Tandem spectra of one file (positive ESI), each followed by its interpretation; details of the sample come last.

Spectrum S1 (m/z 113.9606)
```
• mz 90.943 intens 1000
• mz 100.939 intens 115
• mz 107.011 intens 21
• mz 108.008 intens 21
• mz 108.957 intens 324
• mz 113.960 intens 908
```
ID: Likely inorganic or metal-containing ion. RT = 14.8 min

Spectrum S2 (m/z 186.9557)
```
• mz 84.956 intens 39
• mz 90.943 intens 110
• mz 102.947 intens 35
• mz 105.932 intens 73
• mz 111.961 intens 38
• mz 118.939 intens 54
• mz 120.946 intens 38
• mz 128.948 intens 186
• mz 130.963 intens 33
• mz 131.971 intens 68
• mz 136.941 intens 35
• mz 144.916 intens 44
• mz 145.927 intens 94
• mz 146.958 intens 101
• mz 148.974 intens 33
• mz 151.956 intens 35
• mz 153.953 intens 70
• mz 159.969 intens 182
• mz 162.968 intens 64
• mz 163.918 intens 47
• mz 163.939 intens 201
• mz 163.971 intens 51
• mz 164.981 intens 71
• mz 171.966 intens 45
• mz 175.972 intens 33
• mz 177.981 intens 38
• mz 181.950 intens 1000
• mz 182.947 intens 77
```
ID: Likely inorganic or metal-containing ion. RT = 14.9 min

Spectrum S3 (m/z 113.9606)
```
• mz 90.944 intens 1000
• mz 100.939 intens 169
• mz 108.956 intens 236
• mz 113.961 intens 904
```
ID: Likely inorganic or metal-containing ion. RT = 14.9 min

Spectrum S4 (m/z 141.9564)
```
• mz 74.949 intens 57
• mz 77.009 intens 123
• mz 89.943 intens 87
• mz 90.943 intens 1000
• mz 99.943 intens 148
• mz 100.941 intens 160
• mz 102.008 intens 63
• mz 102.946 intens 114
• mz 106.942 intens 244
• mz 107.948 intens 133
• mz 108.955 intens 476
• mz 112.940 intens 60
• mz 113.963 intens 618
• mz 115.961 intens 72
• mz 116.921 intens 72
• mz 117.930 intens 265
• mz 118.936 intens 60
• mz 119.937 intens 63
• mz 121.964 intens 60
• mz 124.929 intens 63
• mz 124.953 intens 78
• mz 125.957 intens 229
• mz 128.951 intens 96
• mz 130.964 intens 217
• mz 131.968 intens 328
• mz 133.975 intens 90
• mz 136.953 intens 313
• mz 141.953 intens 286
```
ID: Likely inorganic or metal-containing ion. RT = 14.9 min

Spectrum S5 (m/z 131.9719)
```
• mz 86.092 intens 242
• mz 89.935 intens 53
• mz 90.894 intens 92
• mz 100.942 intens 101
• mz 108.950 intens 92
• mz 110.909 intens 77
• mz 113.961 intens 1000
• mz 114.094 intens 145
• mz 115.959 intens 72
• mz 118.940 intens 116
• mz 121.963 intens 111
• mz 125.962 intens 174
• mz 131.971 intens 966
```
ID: Likely inorganic or metal-containing ion. A better scan would help confirm this. RT = 14.9 min

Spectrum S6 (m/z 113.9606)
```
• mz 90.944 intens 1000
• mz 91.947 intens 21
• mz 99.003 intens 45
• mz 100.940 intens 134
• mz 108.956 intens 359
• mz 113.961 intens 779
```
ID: Likely inorganic or metal-containing ion. RT = 14.9 min

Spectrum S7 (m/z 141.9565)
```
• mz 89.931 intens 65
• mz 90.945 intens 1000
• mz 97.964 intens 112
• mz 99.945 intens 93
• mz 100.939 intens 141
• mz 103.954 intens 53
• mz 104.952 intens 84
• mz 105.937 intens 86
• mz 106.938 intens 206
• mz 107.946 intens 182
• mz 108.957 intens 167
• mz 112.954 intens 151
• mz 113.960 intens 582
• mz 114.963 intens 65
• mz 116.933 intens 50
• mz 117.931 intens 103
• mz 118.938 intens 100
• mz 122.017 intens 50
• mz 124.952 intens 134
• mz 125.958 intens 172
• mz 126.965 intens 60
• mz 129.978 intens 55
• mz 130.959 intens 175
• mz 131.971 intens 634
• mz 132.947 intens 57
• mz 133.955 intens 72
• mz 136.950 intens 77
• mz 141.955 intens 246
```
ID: Likely inorganic or metal-containing ion. RT = 14.9 min

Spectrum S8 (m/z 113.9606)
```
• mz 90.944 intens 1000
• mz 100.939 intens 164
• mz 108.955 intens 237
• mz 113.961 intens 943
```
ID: Likely inorganic or metal-containing ion. RT = 14.9 min

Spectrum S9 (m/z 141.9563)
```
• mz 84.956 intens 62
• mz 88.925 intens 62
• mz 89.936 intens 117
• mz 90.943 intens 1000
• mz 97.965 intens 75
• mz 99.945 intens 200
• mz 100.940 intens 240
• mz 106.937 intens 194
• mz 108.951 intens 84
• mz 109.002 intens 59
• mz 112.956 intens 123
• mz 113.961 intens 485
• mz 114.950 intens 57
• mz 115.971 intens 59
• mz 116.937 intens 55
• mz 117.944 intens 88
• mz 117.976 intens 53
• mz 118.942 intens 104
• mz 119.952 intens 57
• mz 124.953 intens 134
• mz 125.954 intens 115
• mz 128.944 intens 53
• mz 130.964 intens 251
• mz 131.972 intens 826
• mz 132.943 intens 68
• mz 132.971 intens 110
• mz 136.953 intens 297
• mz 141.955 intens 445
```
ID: Likely inorganic or metal-containing ion. RT = 14.9 min

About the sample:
Sample origin: Citrus sinensis
Instrument: maXis 4G
Study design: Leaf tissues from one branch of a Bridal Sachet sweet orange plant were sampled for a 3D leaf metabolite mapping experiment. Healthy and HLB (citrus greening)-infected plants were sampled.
Material: leaf
Extract: ethanol (100%)
Dataset: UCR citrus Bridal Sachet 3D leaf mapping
